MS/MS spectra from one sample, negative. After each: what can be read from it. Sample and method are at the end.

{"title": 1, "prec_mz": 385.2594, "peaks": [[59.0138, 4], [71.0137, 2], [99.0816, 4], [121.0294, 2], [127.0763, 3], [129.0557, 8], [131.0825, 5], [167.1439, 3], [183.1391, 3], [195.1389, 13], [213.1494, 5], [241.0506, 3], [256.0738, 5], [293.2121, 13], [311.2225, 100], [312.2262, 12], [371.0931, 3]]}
The ion is C21H37O6-. Energy setting: 27.5.

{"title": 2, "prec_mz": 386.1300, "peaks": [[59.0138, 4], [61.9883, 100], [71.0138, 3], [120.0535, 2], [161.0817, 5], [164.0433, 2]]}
Candidate ion formulas, none certain: C13H24NO12- (score 0.85, explains 74%). If C13H24NO12-: fragments: 161.0817 C7H13O4-, 59.0138 C2H3O2-. Energy setting: 27.5.

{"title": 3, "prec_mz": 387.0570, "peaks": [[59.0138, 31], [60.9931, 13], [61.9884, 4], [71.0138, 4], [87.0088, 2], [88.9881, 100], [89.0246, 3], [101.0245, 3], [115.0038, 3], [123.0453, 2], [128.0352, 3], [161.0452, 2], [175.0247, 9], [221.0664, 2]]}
Best ion formula, uncertain: C15H15O12-. Energy setting: 27.5.
Peak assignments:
  175.0247 C6H7O6-
  88.9881 C2HO4-
  71.0138 C3H3O2-
  60.9931 CHO3-
  59.0138 C2H3O2-

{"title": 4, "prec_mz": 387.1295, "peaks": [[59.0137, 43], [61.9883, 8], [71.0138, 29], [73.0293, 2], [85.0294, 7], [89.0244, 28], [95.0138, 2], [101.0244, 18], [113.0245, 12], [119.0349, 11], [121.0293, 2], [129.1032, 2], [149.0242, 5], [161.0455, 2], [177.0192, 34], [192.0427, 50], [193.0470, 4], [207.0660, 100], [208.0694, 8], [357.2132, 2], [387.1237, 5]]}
[M-H]- of C17H24O10; a weak lead is COc1cc(C(=O)CCOC2OC(CO)C(O)C(O)C2O)cc(OC)c1O or something close to it. Energy setting: 27.5.
Peak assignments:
  207.0660 C11H11O4- (C6H12O6 lost)
  192.0427 C10H8O4-•
  177.0192 C9H5O4-
  149.0242 C8H5O3-
  119.0349 C4H7O4-
  113.0245 C5H5O3-
  101.0244 C4H5O3-
  89.0244 C3H5O3-
  85.0294 C4H5O2-
  71.0138 C3H3O2-
  59.0137 C2H3O2-
Candidates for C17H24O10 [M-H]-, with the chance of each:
  COc1cc(C(=O)CCOC2OC(CO)C(O)C(O)C2O)cc(OC)c1O: 0.20
  none of these: 0.80

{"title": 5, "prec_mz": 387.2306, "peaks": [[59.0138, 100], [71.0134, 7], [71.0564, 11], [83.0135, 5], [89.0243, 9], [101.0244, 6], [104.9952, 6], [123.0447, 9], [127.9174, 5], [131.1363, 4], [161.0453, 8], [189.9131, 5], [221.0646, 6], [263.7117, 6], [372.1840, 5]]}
Candidate ion formulas, none certain: C20H36O5P- (score 0.24, explains 34%). Fragments with one fitting formula: 101.0244 C4H5O3-, 89.0243 C3H5O3-, 59.0138 C2H3O2-. Energy setting: 27.5.

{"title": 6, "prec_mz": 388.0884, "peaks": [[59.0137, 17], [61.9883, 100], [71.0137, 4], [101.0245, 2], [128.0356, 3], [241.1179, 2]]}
Best ion formula, uncertain: C15H18NO11-. Energy setting: 27.5.
Peak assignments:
  59.0137 C2H3O2-

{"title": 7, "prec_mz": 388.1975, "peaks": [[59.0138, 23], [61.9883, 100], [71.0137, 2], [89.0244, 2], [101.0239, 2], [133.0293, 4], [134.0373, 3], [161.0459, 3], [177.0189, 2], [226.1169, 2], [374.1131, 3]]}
Best ion formula, uncertain: C18H30NO8-. Energy setting: 27.5.
Peak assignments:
  133.0293 C8H5O2-
  59.0138 C2H3O2-

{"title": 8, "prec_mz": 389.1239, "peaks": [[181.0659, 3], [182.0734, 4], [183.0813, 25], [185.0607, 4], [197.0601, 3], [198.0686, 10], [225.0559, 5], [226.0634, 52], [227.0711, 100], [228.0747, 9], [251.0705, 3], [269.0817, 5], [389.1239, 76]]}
C20H21O8-; most likely C20H22O8 as [M-H]-. No structure assigned. Energy setting: 27.5.

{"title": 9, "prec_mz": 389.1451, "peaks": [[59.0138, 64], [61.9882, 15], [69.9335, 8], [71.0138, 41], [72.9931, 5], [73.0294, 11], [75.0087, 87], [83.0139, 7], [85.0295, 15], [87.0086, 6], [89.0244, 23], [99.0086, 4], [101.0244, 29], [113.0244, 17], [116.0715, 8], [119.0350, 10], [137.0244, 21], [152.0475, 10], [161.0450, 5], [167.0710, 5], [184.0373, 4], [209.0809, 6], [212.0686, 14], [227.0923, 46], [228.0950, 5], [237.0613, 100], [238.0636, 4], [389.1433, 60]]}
Losses from the precursor: C6H10O5 to 227.0923. Fragments with one fitting formula: 152.0475 C6H6N3O2-, 137.0244 C7H5O3-, 113.0244 C5H5O3-, 101.0244 C4H5O3-, 89.0244 C3H5O3-, 87.0086 C3H3O3-, 85.0295 C4H5O2-, 83.0139 C4H3O2-, 75.0087 C2H3O3-, 73.0294 C3H5O2-, 72.9931 C2HO3-, 71.0138 C3H3O2-, 59.0138 C2H3O2-. Energy setting: 27.5.

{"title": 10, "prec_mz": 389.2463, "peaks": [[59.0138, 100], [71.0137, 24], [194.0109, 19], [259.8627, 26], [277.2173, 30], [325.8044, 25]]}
Fragments with one fitting formula: 71.0137 C3H3O2-, 59.0138 C2H3O2-. Energy setting: 27.5.

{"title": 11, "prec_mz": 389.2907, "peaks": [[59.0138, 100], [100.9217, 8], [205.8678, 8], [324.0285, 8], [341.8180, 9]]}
C21H41O6-; most likely C21H42O6 as [M-H]-. No structure assigned. Energy setting: 27.5.
Peak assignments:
  59.0138 C2H3O2-

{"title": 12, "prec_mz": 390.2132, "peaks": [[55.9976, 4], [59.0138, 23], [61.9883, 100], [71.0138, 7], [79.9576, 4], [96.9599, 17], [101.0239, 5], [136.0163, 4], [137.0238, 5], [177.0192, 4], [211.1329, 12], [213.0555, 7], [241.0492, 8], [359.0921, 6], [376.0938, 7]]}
Fragments with one fitting formula: 71.0138 C3H3O2-, 59.0138 C2H3O2-. Energy setting: 27.5.

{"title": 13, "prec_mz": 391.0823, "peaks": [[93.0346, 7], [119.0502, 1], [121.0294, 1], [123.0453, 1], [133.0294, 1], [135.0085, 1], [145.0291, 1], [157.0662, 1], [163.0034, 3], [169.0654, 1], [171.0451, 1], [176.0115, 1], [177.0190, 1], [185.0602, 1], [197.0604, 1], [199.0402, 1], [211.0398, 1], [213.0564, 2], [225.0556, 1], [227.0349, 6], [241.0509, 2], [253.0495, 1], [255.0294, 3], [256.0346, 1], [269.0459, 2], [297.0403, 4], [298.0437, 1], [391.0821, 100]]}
C22H15O7-; most likely C22H16O7 as [M-H]-. No structure assigned. Energy setting: 27.5.
Peak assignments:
  391.0821 precursor
  269.0459 C15H9O5- (C7H6O2 lost)
  241.0509 C14H9O4- (C8H6O3 lost)
  227.0349 C13H7O4- (C9H8O3 lost)
  225.0556 C14H9O3- (C8H6O4 lost)
  213.0564 C13H9O3- (C9H6O4 lost)
  211.0398 C13H7O3- (C9H8O4 lost)
  199.0402 C12H7O3- (C10H8O4 lost)
  177.0190 C9H5O4-
  171.0451 C11H7O2-
  157.0662 C11H9O-
  145.0291 C9H5O2-
  133.0294 C8H5O2-
  123.0453 C7H7O2-
  121.0294 C7H5O2-
  119.0502 C8H7O-
  93.0346 C6H5O-
Candidates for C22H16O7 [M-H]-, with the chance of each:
  8-C-p-Hydroxybenzylkaempferol, O=c1c(O)c(-c2ccc(O)cc2)oc2c(Cc3ccc(O)cc3)c(O)cc(O)c12: 0.14
  3,4-dibenzoyloxy-5-methoxybenzoic acid, COc1cc(C(=O)O)cc(OC(=O)c2ccccc2)c1OC(=O)c1ccccc1: 0.07
  none of these: 0.79

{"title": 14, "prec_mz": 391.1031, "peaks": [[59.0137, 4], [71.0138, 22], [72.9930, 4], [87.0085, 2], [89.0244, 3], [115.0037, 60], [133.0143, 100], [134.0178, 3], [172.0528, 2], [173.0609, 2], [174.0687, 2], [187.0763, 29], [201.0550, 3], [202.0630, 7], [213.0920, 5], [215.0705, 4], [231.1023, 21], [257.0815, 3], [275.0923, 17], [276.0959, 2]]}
C19H19O9-; most likely C19H20O9 as [M-H]-. No structure assigned. Energy setting: 27.5.
Peak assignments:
  213.0920 C14H13O2- (C5H6O7 lost)
  187.0763 C12H11O2-
  133.0143 C4H5O5-
  115.0037 C4H3O4-
  72.9930 C2HO3-
  71.0138 C3H3O2-
  59.0137 C2H3O2-

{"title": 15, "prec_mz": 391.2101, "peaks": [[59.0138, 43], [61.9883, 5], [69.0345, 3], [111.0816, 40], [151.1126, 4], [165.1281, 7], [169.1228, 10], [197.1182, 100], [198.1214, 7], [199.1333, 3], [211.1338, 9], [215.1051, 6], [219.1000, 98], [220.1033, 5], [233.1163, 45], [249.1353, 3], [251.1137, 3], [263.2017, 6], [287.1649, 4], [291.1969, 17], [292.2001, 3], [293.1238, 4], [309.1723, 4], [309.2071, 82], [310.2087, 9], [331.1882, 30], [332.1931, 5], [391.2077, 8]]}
Fragments with one fitting formula: 111.0816 C7H11O-, 59.0138 C2H3O2-. Energy setting: 27.5.

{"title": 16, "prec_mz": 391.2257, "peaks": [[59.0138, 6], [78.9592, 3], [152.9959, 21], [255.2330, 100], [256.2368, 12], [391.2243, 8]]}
C19H36O6P-; most likely C19H37O6P as [M-H]-. No structure assigned. Likely class: Glycerophospholipids. Energy setting: 27.5.
Peak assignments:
  391.2243 precursor
  255.2330 C16H31O2- (C3H5O4P lost)
  152.9959 C3H6O5P-
  59.0138 C2H3O2-
Candidates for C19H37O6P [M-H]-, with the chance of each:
  CPA(16:0/0:0), CCCCCCCCCCCCCCCC(=O)OCC1COP(=O)(O)O1: 0.48
  none of these: 0.52

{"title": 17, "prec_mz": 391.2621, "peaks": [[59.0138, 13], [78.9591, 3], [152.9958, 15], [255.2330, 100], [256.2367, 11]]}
Candidate ion formulas, none certain: C20H40O5P- (score 0.46, explains 56%). Fragments with one fitting formula: 59.0138 C2H3O2-. Energy setting: 27.5.

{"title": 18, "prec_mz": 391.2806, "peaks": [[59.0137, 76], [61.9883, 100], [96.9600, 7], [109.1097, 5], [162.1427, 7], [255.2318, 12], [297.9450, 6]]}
Candidate ion formulas, none certain: C19H39N2O6- (score 0.08, explains 58%). Fragments with one fitting formula: 59.0137 C2H3O2-. Energy setting: 27.5.

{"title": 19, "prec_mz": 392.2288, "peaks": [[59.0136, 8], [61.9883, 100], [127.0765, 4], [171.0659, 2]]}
Best ion formula, uncertain: C18H34NO8-. Energy setting: 27.5.
Peak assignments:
  59.0136 C2H3O2-

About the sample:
Source given for the study: Bletilla striata
Instrument: Q Exactive
Dataset: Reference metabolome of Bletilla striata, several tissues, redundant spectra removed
